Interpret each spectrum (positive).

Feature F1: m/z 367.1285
84.0840	4
120.0788	4
122.0585	4
133.0876	3
145.0204	7
176.9683	4
187.0332	5
189.0431	19	C10H7NO3+•
207.0535	8
233.0706	32	C15H9N2O+
251.0817	20	C15H11N2O2+
259.0875	4	C17H11N2O+
277.0970	33	C17H13N2O2+ loss of C3H6O3
278.0992	7
321.0778	6	C19H13O5+ loss of CH6N2
321.1228	100	C19H17N2O3+ loss of CH2O2
322.1237	10
365.1967	4
-> Best ion formula, uncertain: C20H19N2O5+. A better scan would help confirm this. Confidence 0.82. Retention 2.2 min.

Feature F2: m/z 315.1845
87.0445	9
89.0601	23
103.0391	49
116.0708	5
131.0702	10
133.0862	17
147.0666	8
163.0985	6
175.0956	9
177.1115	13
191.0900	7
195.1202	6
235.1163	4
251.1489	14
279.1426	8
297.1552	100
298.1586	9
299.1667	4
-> Likely magnesium adduct ion: MgC15H31O3S+. Confidence 0.50. Retention 2.2 min.

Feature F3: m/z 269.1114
115.0951	13
134.0960	83	C9H12N+
135.1032	25
136.0680	12
140.9291	8
177.0575	11
178.0896	100
179.0914	16
195.0124	9
197.1281	34
205.0963	76	C9H14N2NaO2+ loss of CH2O2 + H2O
206.1008	12
209.0806	9
223.1077	36
224.1200	15
225.1225	14	C9H18N2NaO3+ loss of CO2
267.1289	13
269.1123	77	C10H18N2NaO5+ precursor
-> Ion C10H18N2NaO5+, likely [M+Na]+ of C10H18N2O5; structure open. Class: Carboxylic acids and derivatives. This ion alone may not settle the call. Confidence 0.71. Retention 2.3 min.

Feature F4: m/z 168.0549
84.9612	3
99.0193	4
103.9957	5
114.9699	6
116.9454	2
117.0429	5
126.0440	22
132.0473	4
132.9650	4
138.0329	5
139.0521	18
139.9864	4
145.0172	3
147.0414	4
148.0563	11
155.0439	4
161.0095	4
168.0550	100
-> Losses from the precursor: C2H2O to 126.0440. Low-mass fragments fit 99.0193 C3H3N2O2+. Retention 2.2 min.

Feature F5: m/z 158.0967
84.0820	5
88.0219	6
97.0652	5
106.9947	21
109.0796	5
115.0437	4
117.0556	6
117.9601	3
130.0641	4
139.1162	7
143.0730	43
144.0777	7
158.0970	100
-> Ion C11H12N+, likely [M+H]+ of C11H11N; structure open. Retention 2.2 min.

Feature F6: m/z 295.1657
86.0971	22	C5H12N+
107.0504	3
116.0717	4	C5H10NO2+
118.9999	2
119.0510	7
132.0981	3
136.0764	100	C8H10NO+
137.0796	8
166.0862	2
182.0786	3
204.0585	2
272.1464	2
277.1634	3
278.1427	3
289.1613	2
295.1649	24	C15H23N2O4+ precursor
-> [M+H]+ of C15H22N2O4; probably H-Tyr-Ile-OH, CCC(C)C(NC(=O)C(N)Cc1ccc(O)cc1)C(=O)O or a near isomer. Class: Carboxylic acids and derivatives. Confidence 0.74. Retention 2.3 min.

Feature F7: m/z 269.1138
84.0790	6
134.0955	58
160.0776	8
161.1099	27
162.1144	9
178.0868	78	C10H12NO2+ loss of C2H5NO3
179.0942	12	C10H13NO2+•
179.1153	8
197.1270	12
198.1329	5
205.0981	100	C11H13N2O2+ loss of CH2O2 + H2O
206.1054	13	C11H14N2O2+•
223.1083	30	C11H15N2O3+ loss of CH2O2
224.1100	5
225.1206	6
251.1040	12	C12H15N2O4+ loss of H2O
267.1333	6
269.1130	76	C12H17N2O5+ precursor
-> Ion C12H17N2O5+, likely [M+H]+ of C12H16N2O5; structure open. A better scan would help confirm this. Confidence 0.80. Retention 2.2 min.

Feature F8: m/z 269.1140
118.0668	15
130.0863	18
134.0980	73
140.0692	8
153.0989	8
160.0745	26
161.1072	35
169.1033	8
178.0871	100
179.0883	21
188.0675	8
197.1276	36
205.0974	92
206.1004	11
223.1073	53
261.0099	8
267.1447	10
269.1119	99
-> Losses from the precursor: CH2O2 + H2O to 205.0974. Low-mass fragments fit 161.1072 C10H13N2+. Retention 2.2 min.

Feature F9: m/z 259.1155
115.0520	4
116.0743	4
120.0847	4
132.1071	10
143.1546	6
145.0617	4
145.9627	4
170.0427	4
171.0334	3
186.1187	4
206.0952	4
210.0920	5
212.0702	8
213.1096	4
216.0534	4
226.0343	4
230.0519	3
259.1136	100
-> Losses from the precursor: CH2O2 to 213.1096. Retention 2.3 min.

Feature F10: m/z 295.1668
86.0974	6	C5H12N+
87.0991	7
91.0535	6	C7H7+
119.0497	11	C8H7O+
130.0876	5	C6H12NO2+
136.0754	100	C8H10NO+
137.0797	11
161.1061	4
173.1064	4
175.0407	4
232.9630	5
239.2699	4
249.1656	4
261.1602	5
276.0887	4
277.1991	6
278.1377	9
295.1639	33	C15H23N2O4+ precursor
-> Tentatively H-Tyr-Leu-OH, CC(C)CC(NC(=O)C(N)Cc1ccc(O)cc1)C(=O)O or a related isomer (C15H22N2O4, [M+H]+). Class: Carboxylic acids and derivatives. Confidence 0.65. Retention 2.3 min.
Possible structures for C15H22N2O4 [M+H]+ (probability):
H-Tyr-Leu-OH, CC(C)CC(NC(=O)C(N)Cc1ccc(O)cc1)C(=O)O, p=15%
H-Tyr-Ile-OH, CCC(C)C(NC(=O)C(N)Cc1ccc(O)cc1)C(=O)O, p=7%
CCCCC(NC(=O)C(N)Cc1ccc(O)cc1)C(=O)O, p=4%
something else, p=74%

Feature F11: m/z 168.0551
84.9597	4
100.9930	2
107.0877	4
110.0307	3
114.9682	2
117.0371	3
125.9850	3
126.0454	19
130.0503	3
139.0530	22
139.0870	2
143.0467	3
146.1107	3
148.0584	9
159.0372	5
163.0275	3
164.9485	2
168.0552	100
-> Losses from the precursor: C2H2O to 126.0454. Retention 2.2 min.

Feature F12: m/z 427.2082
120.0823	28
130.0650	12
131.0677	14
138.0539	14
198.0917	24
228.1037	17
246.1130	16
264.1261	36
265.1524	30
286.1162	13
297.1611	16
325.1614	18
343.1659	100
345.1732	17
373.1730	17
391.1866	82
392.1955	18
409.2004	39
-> Losses from the precursor: 2 H2O to 391.1866. Low-mass fragments fit 130.0650 C9H8N+. Retention 2.2 min.

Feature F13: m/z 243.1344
84.0448	8	C4H6NO+
84.0805	8	C5H10N+
86.0959	100	C5H12N+
129.0642	6
129.1001	7
130.0651	6	C9H8N+
141.1041	6
169.9904	9
171.0583	6
189.0403	6
190.0566	7
193.1413	7
197.1274	48
198.1378	11
211.1397	9
225.1266	40
226.0847	6
243.1357	10	C11H19N2O4+ precursor
-> Ion C11H19N2O4+, likely [M+H]+ of C11H18N2O4; structure open. Class: Carboxylic acids and derivatives. Confidence 0.83. Retention 2.2 min.
Possible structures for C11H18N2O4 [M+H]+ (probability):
Pyroglutamylleucine, CC(C)CC(NC(=O)C1CCC(=O)N1)C(=O)O, p=10%
PyroglutamylIsoleucine, CCC(C)C(NC(=O)C1CCC(=O)N1)C(=O)O, p=4%
something else, p=86%

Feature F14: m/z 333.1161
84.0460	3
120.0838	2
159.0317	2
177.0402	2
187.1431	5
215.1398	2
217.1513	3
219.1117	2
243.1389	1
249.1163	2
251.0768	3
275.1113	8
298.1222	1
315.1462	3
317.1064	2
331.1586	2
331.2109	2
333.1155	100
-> Not annotated. Retention 2.2 min.

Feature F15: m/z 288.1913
86.0968	40	C5H12N+
116.0706	100	C5H10NO2+
117.0739	19
123.0536	14
128.1047	12
129.1017	84	C6H13N2O+
130.1038	17
132.1007	31
143.1177	60	C7H15N2O+
146.0610	11	C9H8NO+
157.0978	36	C7H13N2O2+
158.0997	17
171.1120	40
174.0280	11
182.0854	10
229.1032	17
248.1874	11	C12H26NO4+ loss of CN2
286.2427	13
-> Best ion formula, uncertain: C13H26N3O4+. A better scan would help confirm this. Confidence 0.79. Retention 2.3 min.
Possible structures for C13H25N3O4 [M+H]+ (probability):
Leu-Gly-Val, CC(C)CC(N)C(=O)NCC(=O)NC(C(=O)O)C(C)C, p=11%
Gly-Ile-Val, CCC(C)C(NC(=O)CN)C(=O)NC(C(=O)O)C(C)C, p=9%
Gly-Leu-Val, CC(C)CC(NC(=O)CN)C(=O)NC(C(=O)O)C(C)C, p=8%
Gly-Val-Leu, CC(C)CC(NC(=O)C(NC(=O)CN)C(C)C)C(=O)O, p=3%
something else, p=69%

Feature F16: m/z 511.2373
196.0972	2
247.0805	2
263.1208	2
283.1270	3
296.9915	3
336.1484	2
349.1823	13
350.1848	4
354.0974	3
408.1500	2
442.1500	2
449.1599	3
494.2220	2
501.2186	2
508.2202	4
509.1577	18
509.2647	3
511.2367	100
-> Best ion formula, uncertain: C20H40NaO13+. This ion alone may not settle the call. Retention 2.3 min.

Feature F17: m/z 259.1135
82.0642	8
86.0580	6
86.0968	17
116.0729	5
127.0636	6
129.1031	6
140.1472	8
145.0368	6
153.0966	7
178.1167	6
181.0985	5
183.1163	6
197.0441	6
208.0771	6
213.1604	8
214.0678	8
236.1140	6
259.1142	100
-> Low-mass fragments fit 129.1031 C6H13N2O+. Retention 2.3 min.

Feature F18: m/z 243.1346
84.0433	13
84.0793	5
86.0969	100	C5H12N+
98.0221	6
129.0771	6
129.1038	12
130.0853	11
132.1046	5
147.1116	7
158.1229	5
197.1288	28	C10H17N2O2+ loss of CH2O2
198.0612	5
198.1276	5
210.0073	5
225.1236	67	C11H17N2O3+ loss of H2O
226.1108	6
226.1291	7
243.1383	11
-> Ion C11H19N2O4+, likely [M+H]+ of C11H18N2O4; structure open. Class: Carboxylic acids and derivatives. Confidence 0.85. Retention 2.2 min.
Possible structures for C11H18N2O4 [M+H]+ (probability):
Pyroglutamylleucine, CC(C)CC(NC(=O)C1CCC(=O)N1)C(=O)O, p=11%
PyroglutamylIsoleucine, CCC(C)C(NC(=O)C1CCC(=O)N1)C(=O)O, p=4%
something else, p=85%

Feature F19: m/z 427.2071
120.0813	30	C8H10N+
177.0673	11	C9H9N2O2+
183.0682	11	C12H9NO+•
196.0942	14
202.0818	13
229.1507	13
254.0598	11
265.1562	47	C14H21N2O3+
282.1329	14
343.1665	100	C19H23N2O4+ loss of CH8O4
344.1592	17	C15H24N2O7+•
373.1748	18	C17H27NO8+•
391.1887	86	C20H27N2O6+ loss of 2 H2O
392.1896	17
394.1440	12
409.1951	83
410.1923	12
427.2010	44
-> Best ion formula, uncertain: C20H31N2O8+. Confidence 0.51. Retention 2.2 min.

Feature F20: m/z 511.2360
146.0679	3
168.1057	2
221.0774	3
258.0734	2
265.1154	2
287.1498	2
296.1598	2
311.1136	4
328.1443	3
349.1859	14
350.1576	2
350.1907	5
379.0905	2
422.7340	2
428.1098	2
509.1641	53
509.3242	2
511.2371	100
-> Best ion formula, uncertain: C20H40NaO13+. This ion alone may not settle the call. Retention 2.3 min.

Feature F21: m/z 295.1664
86.0969	19	C5H12N+
119.0494	9	C8H7O+
130.0908	2
133.0525	2
136.0765	100	C8H10NO+
137.0786	5
163.0223	2
171.0887	2
192.1027	2
249.1611	3
285.1715	2
295.1689	41	C15H23N2O4+ precursor
-> [M+H]+ of C15H22N2O4; probably Ile-Tyr, CCC(C)C(N)C(=O)NC(Cc1ccc(O)cc1)C(=O)O or a near isomer. Class: Carboxylic acids and derivatives. Confidence 0.71. Retention 2.3 min.
Possible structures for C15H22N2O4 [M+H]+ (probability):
H-Leu-Tyr-OH, CC(C)CC(N)C(=O)NC(Cc1ccc(O)cc1)C(=O)O, p=30%
Ile-Tyr, CCC(C)C(N)C(=O)NC(Cc1ccc(O)cc1)C(=O)O, p=6%
H-Tyr-Leu-OH, CC(C)CC(NC(=O)C(N)Cc1ccc(O)cc1)C(=O)O, p=6%
something else, p=58%

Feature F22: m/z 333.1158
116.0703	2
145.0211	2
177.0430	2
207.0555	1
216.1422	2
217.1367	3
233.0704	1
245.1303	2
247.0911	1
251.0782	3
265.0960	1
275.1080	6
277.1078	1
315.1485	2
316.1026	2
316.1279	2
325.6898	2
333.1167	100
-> Best ion formula, uncertain: C12H22NaO9+. A better scan would help confirm this. Retention 2.2 min.

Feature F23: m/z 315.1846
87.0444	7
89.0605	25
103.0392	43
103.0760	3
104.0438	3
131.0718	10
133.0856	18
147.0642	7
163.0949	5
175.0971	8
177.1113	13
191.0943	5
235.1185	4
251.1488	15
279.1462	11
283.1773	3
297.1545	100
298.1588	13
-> Likely magnesium adduct ion: MgC15H31O3S+. Confidence 0.50. Retention 2.2 min.

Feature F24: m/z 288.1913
75.0559	11	C2H7N2O+
86.0861	8
116.0730	36
117.0713	12
118.0869	10	C5H12NO2+
129.1018	85	C6H13N2O+
143.1184	100	C7H15N2O+
144.0817	18	C10H10N+
144.1193	16
149.0430	7
157.1006	28
158.1027	14
171.1131	38	C8H15N2O2+
189.1344	7
197.1342	8
216.0398	7
231.1710	14	C11H23N2O3+ loss of C2H3NO
273.0563	8
-> Ion C13H26N3O4+, likely [M+H]+ of C13H25N3O4; structure open. Class: Carboxylic acids and derivatives. Confidence 0.82. Retention 2.3 min.
Possible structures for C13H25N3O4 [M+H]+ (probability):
Gly-Ile-Val, CCC(C)C(NC(=O)CN)C(=O)NC(C(=O)O)C(C)C, p=21%
Gly-Leu-Val, CC(C)CC(NC(=O)CN)C(=O)NC(C(=O)O)C(C)C, p=14%
Gly-Val-Ile, CCC(C)C(NC(=O)C(NC(=O)CN)C(C)C)C(=O)O, p=4%
Gly-Val-Leu, CC(C)CC(NC(=O)C(NC(=O)CN)C(C)C)C(=O)O, p=3%
something else, p=58%

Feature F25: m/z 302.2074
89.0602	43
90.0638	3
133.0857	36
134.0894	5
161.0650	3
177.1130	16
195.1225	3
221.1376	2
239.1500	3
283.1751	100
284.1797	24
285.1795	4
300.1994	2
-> Likely magnesium adduct ion: MgC16H31O2Na+. Confidence 0.53. Retention 2.2 min.

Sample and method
Organism or sample type: Homo sapiens
Acquired on: maXis impact HD
Run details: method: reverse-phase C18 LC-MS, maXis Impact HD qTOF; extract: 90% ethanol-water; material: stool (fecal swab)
Dataset: American Gut Phase 1 - Metabolomics
Accession: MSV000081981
